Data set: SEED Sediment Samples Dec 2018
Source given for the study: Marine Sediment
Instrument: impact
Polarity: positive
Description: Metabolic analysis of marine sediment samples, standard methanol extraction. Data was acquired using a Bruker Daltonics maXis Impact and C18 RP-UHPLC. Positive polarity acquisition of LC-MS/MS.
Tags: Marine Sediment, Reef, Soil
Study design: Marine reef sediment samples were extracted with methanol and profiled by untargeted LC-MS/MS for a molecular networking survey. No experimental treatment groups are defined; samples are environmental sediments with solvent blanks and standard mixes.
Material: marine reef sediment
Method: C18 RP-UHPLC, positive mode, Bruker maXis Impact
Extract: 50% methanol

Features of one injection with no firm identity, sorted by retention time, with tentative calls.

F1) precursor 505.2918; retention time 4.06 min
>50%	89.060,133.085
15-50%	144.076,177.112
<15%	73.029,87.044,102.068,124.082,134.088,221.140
Small ions: 144.076 C5H10N3O2+, 133.085 C6H13O3+, 89.060 C4H9O2+, 87.044 C4H7O2+, 73.029 C3H5O2+. Possible markers: 133.085 (polyethylene glycol unit), 89.060 (polyethylene glycol unit). No formula scored well. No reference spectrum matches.

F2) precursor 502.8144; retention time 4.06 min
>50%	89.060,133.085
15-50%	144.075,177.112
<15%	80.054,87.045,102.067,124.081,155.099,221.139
Small ions: 133.085 C6H13O3+, 89.060 C4H9O2+. Possible markers: 133.085 (polyethylene glycol unit), 89.060 (polyethylene glycol unit). No formula scored well. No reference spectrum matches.

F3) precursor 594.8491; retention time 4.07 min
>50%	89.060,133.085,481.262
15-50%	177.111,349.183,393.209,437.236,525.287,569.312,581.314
Small ions: 133.085 C6H13O3+, 89.060 C4H9O2+. Possible markers: 133.085 (polyethylene glycol unit), 89.060 (polyethylene glycol unit). No formula scored well. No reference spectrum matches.

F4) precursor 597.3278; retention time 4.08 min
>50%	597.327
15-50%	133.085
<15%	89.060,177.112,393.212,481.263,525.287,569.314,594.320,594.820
Small ions: 89.060 C4H9O2+. Possible markers: 89.060 (polyethylene glycol unit). No formula scored well. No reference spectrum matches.

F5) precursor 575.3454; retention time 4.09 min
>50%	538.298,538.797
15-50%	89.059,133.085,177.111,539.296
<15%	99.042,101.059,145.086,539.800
Small ions: 145.086 C7H13O3+, 133.085 C6H13O3+, 89.059 C4H9O2+. Possible markers: 133.085 (polyethylene glycol unit), 89.059 (polyethylene glycol unit). No formula scored well. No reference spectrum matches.

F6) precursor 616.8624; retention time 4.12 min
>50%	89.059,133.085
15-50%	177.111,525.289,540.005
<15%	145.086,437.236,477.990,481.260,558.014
Small ions: 145.086 C7H13O3+, 133.085 C6H13O3+, 89.059 C4H9O2+. Possible markers: 133.085 (polyethylene glycol unit), 89.059 (polyethylene glycol unit). No formula scored well. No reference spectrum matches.

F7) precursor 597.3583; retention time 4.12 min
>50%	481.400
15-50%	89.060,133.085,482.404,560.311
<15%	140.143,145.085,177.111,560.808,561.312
Small ions: 145.085 C7H13O3+, 140.143 C9H18N+, 133.085 C6H13O3+, 89.060 C4H9O2+. Possible markers: 133.085 (polyethylene glycol unit), 89.060 (polyethylene glycol unit). No formula scored well. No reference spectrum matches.

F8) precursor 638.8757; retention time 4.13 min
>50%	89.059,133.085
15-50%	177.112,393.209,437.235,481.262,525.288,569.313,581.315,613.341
Small ions: 133.085 C6H13O3+, 89.059 C4H9O2+. Possible markers: 133.085 (polyethylene glycol unit), 89.059 (polyethylene glycol unit). No formula scored well. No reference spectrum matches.
